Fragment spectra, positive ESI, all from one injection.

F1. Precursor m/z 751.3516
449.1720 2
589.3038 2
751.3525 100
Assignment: Ion formula probably C36H56NaO15+. This scan alone may not settle the call. Eluted at 4.6 min.

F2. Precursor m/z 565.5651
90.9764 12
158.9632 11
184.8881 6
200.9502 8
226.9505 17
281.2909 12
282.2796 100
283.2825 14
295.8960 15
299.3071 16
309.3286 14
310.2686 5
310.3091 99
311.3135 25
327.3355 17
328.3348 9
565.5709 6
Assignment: [M+H]+ of C36H72N2O2; a weak lead is N-[2-(hexadecanoylamino)ethyl]octadecanamide, CCCCCCCCCCCCCCCCCC(=O)NCCNC(=O)CCCCCCCCCCCCCCC or something close to it. This scan alone may not settle the call. Estimated probability 0.69. Eluted at 13.1 min.
Candidates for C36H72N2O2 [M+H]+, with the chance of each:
N-[2-(hexadecanoylamino)ethyl]octadecanamide, CCCCCCCCCCCCCCCCCC(=O)NCCNC(=O)CCCCCCCCCCCCCCC, p=0.69
not listed, p=0.31

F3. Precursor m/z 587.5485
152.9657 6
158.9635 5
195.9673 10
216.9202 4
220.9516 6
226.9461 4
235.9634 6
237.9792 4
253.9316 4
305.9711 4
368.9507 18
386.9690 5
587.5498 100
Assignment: Reads as inorganic or metal-containing ion. Estimated probability 0.80. Eluted at 13.0 min.

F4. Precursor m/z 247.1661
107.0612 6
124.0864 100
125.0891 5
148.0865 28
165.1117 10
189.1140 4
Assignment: Ion formula probably C12H19N6+. Estimated probability 0.74. Eluted at 13.1 min.

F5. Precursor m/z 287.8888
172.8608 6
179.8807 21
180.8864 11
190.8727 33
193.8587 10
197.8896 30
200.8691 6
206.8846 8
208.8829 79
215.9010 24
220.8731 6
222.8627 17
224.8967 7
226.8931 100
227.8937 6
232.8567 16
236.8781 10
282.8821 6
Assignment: Reads as inorganic or metal-containing ion. Estimated probability 0.80. Eluted at 13.3 min.

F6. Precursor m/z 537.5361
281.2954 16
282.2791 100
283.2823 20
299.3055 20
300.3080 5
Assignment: [M+H]+ of C34H68N2O2; a weak lead is N-[2-(hexadecanoylamino)ethyl]hexadecanamide, CCCCCCCCCCCCCCCC(=O)NCCNC(=O)CCCCCCCCCCCCCCC or something close to it. Likely class: Fatty Acyls. Estimated probability 0.68. Eluted at 12.0 min.
Candidates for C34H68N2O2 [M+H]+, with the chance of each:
N-[2-(hexadecanoylamino)ethyl]hexadecanamide, CCCCCCCCCCCCCCCC(=O)NCCNC(=O)CCCCCCCCCCCCCCC, p=0.68
not listed, p=0.32

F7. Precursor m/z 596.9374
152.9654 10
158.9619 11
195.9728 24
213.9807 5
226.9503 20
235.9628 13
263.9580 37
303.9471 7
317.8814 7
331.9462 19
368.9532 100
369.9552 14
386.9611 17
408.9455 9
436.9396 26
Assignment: Reads as inorganic or metal-containing ion. Estimated probability 0.80. Eluted at 12.9 min.

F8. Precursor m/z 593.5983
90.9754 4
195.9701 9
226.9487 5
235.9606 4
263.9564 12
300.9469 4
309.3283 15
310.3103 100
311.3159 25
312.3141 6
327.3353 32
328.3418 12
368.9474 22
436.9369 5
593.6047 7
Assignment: [M+H]+ of C38H76N2O2; probably CCCCCCCCCCCCCCCCCC(=O)NCCNC(=O)CCCCCCCCCCCCCCCCC or a near isomer. Likely class: Fatty Acyls. Estimated probability 0.74. Eluted at 11.9 min.
Candidates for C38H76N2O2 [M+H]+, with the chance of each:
CCCCCCCCCCCCCCCCCC(=O)NCCNC(=O)CCCCCCCCCCCCCCCCC, p=0.74
not listed, p=0.26

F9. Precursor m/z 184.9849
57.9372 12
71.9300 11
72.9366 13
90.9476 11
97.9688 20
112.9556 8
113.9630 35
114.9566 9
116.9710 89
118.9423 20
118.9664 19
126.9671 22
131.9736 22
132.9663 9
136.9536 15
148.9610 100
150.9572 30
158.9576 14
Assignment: Reads as inorganic or metal-containing ion. Estimated probability 0.80. Eluted at 13.3 min.

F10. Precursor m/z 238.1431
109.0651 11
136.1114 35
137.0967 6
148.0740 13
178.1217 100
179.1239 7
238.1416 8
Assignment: Precursor loses C2H4O2 to 178.1217. Likely formula C13H19NO3 ([M+H]+, ion C13H20NO3+). Estimated probability 0.86. Eluted at 5.4 min.

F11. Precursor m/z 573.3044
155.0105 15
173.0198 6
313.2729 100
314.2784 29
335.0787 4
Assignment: Likely the lipid LPI 16:0 (C25H49O12P, [M+H]+). Estimated probability 0.89. Eluted at 6.7 min.

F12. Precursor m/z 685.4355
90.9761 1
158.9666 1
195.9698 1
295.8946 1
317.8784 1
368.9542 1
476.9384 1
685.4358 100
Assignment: Composition C42H63NaO4P+; not identified further. This ion alone may not settle the call. Eluted at 11.7 min.

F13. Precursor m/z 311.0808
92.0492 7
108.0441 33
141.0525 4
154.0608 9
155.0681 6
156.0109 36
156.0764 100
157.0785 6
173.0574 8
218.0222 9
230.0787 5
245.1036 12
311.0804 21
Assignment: [M+H]+ of C12H14N4O4S, probably Sulfadimethoxine, COc1cc(NS(=O)(=O)c2ccc(N)cc2)nc(OC)n1. Likely class: Benzene and substituted derivatives. Estimated probability 0.79. Eluted at 4.3 min.
Candidates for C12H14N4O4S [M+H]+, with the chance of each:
Sulfadimethoxine, COc1cc(NS(=O)(=O)c2ccc(N)cc2)nc(OC)n1, p=0.79
sulphamoprine, COc1cc(OC)nc(NS(=O)(=O)c2ccc(N)cc2)n1, p=0.09
Sulfadoxine, COc1ncnc(NS(=O)(=O)c2ccc(N)cc2)c1OC, p=0.05
not listed, p=0.07

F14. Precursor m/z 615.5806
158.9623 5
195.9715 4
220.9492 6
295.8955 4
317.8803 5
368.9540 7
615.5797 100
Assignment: Composition C38H76N2NaO2+; not identified further. This ion alone may not settle the call. Eluted at 11.8 min.

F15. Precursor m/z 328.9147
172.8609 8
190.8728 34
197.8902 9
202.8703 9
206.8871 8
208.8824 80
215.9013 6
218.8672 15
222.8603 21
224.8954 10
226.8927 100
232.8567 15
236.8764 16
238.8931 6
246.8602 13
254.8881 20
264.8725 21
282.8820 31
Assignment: Reads as inorganic or metal-containing ion. Estimated probability 0.80. Eluted at 13.3 min.

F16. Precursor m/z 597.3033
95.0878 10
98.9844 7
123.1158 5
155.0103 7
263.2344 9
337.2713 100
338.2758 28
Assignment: A weak lead: LPI 18:2, C27H49O12P, [M+H]+. Estimated probability 0.65. Eluted at 6.5 min.

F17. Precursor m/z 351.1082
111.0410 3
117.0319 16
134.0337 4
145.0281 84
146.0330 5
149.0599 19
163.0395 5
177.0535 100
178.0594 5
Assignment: Composition C17H19O8+; not identified further. Likely class: Cinnamic acids and derivatives. Estimated probability 1.00. Eluted at 3.9 min.
Candidates, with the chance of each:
3-O-Feruloylquinic acid, COc1cc(C=CC(=O)OC2CC(O)(C(=O)O)CC(O)C2O)ccc1O as [M+H-H2O]+, p=0.30
3-Feruloyl-1,5-quinolactone, COc1cc(C=CC(=O)OC2CC3(O)CC(OC3=O)C2O)ccc1O as [M+H]+, p=0.10
4-Feruloyl-1,5-quinolactone, COc1cc(C=CC(=O)OC2C(O)CC3(O)CC2OC3=O)ccc1O as [M+H]+, p=0.08
4-Feruloylquinic acid, COc1cc(C=CC(=O)OC2C(O)CC(O)(C(=O)O)CC2O)ccc1O as [M+H-H2O]+, p=0.07
COc1cc(C=CC(=O)OC2CC(C(=O)O)=CC(O)C2O)ccc1O as [M+H]+, p=0.04
not listed, p=0.41

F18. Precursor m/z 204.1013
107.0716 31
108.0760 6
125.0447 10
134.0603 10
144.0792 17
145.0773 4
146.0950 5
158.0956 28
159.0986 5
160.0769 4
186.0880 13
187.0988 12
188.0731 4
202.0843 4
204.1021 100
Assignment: Precursor loses CH2O2 to 158.0956, C2H4O2 to 144.0792. Composition C12H14NO2+; not identified further. This scan alone may not settle the call. Estimated probability 0.96. Eluted at 0.4 min.

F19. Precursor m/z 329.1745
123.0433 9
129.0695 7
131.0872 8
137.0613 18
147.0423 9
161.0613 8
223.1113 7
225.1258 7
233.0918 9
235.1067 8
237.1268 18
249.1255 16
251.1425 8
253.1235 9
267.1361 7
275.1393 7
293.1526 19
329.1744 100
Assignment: Precursor loses 2 H2O to 293.1526. Composition C20H25O4+; not identified further. This scan alone may not settle the call. Eluted at 4.8 min.

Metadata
Organism: Coffea arabica
Instrument: maXis
Run details: latitude and longitude as deposited: 32.87 N, 117.23 W; extract: ethanol-water (19:1); caffeine: caffeinated; material: solid coffee (ground or whole beans); method: C18 reverse phase UHPLC, maXis Impact HD, ESI positive
Project: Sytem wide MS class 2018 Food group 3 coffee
